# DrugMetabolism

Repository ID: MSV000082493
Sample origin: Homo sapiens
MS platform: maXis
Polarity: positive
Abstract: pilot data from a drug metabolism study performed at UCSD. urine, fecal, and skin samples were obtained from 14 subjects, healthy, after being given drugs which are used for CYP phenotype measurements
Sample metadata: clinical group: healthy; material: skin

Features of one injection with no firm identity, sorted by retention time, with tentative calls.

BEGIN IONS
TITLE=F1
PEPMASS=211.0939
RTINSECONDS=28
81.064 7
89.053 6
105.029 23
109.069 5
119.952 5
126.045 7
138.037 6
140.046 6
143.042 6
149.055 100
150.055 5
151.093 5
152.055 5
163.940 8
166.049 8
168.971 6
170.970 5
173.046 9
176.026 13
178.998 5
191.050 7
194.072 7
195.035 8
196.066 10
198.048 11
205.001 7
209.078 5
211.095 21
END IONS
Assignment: Ion formula C11H15O4+; adduct and structure open. A better scan would help confirm this. Some main peaks are unassigned, so the spectrum may be mixed.

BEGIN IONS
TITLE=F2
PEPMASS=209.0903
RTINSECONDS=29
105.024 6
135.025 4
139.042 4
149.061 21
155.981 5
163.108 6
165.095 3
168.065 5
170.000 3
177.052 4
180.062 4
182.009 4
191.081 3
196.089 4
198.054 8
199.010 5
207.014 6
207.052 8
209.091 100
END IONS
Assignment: Tentative composition C10H13N2O3+. A better scan would help confirm this.

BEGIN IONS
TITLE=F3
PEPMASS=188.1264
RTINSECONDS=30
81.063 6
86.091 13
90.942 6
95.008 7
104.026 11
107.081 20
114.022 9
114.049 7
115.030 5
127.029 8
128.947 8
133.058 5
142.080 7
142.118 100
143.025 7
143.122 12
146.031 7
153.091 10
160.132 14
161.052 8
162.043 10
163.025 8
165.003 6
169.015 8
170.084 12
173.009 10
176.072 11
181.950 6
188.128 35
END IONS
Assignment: Tentative composition C9H18NO3+. A better scan would help confirm this.

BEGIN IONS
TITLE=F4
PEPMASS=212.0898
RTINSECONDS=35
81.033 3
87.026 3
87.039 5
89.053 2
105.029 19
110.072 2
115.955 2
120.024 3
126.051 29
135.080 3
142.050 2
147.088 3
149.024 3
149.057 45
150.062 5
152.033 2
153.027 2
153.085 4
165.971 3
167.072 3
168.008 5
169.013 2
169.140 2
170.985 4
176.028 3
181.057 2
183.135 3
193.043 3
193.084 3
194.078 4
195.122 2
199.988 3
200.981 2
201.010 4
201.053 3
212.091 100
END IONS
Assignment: Tentative composition C10H14NO4+. A better scan would help confirm this.

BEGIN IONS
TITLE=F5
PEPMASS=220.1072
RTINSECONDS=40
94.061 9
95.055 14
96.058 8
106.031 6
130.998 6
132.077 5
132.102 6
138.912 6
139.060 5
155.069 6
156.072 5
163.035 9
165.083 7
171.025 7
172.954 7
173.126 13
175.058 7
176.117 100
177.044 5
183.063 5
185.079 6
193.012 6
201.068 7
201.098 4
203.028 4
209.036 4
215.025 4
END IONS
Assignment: Ranked ion formulas (unconfirmed): C11H14N3O2+ (score 0.14, explains 34%). Neutral losses: CO2 to 176.117.

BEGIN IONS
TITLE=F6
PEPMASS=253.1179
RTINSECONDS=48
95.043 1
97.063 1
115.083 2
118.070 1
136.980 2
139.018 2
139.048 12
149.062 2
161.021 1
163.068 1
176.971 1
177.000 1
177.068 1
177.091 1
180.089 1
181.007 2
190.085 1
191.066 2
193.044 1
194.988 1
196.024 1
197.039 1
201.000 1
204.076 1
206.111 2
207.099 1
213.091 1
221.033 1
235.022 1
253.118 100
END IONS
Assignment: Tentative composition C12H17N2O4+. A better scan would help confirm this.

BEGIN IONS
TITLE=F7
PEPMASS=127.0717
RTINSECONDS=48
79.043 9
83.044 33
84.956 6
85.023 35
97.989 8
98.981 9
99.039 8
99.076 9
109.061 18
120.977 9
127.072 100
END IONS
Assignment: Neutral losses: H2O to 109.061, CO to 99.076, C2H4 to 99.039, C3H6 to 85.023.

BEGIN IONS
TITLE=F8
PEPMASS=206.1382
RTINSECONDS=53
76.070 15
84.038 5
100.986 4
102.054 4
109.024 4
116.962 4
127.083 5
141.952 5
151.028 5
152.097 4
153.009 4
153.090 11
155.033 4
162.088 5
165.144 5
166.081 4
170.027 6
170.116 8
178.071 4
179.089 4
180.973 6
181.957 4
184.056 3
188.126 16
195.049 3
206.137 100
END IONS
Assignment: Tentative composition C9H20NO4+.
